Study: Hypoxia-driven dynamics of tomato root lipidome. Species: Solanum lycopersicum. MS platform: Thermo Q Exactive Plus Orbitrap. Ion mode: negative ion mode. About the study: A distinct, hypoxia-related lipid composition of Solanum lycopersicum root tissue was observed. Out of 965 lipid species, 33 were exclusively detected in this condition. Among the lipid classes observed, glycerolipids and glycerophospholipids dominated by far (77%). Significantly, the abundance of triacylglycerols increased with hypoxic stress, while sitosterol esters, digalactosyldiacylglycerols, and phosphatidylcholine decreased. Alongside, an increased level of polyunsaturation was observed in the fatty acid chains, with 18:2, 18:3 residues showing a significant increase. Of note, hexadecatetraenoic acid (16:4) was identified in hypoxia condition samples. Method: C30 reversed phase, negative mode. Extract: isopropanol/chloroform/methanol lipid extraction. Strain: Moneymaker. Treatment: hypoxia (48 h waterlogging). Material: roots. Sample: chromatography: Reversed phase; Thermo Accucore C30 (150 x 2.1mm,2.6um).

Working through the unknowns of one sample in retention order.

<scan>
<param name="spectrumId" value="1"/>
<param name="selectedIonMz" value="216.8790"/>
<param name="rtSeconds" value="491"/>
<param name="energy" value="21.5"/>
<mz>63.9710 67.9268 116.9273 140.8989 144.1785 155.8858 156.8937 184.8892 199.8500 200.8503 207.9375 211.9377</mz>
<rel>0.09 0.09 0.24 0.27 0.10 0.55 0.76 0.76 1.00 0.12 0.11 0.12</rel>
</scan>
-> Reads as inorganic or metal-containing ion. The spectrum may be mixed.

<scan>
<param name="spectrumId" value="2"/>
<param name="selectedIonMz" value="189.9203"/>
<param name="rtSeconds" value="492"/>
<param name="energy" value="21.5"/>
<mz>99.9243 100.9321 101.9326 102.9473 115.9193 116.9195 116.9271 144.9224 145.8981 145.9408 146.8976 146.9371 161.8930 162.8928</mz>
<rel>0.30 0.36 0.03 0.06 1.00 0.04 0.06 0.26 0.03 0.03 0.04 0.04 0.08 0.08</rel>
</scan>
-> Reads as inorganic or metal-containing ion.

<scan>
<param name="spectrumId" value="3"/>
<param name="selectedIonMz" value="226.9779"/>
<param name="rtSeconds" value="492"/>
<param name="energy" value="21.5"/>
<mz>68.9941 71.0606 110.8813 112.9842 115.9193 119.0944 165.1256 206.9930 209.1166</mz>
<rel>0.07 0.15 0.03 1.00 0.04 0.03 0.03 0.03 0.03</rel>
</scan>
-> Reads as inorganic or metal-containing ion. This scan alone may not settle the call.

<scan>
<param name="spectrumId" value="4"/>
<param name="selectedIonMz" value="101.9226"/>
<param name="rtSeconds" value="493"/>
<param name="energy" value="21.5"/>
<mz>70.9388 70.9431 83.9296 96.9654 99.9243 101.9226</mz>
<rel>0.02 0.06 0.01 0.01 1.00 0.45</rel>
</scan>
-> Reads as inorganic or metal-containing ion. The spectrum may be mixed.

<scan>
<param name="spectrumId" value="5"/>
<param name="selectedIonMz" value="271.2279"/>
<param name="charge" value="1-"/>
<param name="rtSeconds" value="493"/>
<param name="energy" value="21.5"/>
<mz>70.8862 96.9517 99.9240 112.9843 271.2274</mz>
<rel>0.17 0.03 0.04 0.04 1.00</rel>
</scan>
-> Tentative composition C16H31O3-.

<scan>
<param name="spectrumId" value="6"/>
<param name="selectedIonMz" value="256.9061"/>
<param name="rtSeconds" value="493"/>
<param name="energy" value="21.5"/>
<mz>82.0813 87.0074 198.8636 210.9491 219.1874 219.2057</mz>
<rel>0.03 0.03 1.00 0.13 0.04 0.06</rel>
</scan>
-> Reads as inorganic or metal-containing ion.

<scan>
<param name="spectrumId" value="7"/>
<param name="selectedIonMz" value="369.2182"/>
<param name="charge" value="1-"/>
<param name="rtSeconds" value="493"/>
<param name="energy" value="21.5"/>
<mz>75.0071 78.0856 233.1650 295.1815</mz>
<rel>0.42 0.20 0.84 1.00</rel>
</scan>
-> Tentative composition C22H29N2O3-. This scan alone may not settle the call.
Annotated peaks: 233.1650: C14H21N2O-; 295.1815: C19H23N2O- loss of C3H6O2

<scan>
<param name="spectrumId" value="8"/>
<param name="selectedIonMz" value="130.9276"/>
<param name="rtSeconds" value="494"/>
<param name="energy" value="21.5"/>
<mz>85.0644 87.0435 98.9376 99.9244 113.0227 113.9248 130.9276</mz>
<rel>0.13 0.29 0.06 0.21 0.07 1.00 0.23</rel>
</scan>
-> Reads as inorganic or metal-containing ion. The spectrum may be mixed.

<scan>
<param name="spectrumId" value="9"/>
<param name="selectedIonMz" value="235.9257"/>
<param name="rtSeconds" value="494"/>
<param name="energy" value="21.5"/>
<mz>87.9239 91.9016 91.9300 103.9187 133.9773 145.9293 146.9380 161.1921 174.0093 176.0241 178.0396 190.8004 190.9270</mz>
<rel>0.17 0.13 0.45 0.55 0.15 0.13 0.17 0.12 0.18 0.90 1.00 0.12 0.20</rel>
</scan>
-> Reads as inorganic or metal-containing ion.

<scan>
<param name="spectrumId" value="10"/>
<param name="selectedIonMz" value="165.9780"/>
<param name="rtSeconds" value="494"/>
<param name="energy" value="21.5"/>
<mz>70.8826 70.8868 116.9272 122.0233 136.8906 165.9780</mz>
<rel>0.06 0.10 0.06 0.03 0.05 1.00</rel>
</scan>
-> Reads as inorganic or metal-containing ion.

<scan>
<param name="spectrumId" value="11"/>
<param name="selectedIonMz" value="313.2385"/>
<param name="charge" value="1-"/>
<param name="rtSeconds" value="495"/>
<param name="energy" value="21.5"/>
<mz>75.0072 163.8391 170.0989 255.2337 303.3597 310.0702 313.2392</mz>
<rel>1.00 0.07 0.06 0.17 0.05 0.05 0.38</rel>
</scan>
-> C18H33O4-; most likely C18H34O4 as [M-H]-. No structure assigned. Much of the strong signal is not assigned to this ion.

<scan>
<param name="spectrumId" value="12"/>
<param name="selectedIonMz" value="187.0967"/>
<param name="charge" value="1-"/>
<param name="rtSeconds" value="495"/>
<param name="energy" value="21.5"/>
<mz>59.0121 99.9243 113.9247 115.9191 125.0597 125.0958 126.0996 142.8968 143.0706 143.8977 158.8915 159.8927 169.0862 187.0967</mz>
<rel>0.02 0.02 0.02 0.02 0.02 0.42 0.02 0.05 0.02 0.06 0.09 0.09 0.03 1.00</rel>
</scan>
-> Reads as inorganic or metal-containing ion. This scan alone may not settle the call.

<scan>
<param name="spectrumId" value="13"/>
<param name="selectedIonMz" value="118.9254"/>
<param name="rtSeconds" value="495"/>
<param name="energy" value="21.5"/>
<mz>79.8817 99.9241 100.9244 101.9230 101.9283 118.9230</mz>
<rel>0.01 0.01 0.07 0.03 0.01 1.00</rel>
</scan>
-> Reads as inorganic or metal-containing ion.

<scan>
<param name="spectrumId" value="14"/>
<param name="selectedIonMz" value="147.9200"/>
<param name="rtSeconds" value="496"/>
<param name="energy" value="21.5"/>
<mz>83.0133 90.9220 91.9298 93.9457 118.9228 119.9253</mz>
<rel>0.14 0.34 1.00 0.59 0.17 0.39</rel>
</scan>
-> Reads as inorganic or metal-containing ion.

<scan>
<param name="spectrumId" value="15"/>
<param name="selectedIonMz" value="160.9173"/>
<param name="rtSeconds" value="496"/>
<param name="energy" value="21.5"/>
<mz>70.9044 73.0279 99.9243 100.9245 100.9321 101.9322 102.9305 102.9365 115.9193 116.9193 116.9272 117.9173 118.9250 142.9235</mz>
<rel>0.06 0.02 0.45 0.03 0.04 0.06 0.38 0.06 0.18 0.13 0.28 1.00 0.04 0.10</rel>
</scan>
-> Reads as inorganic or metal-containing ion. The spectrum may be mixed.
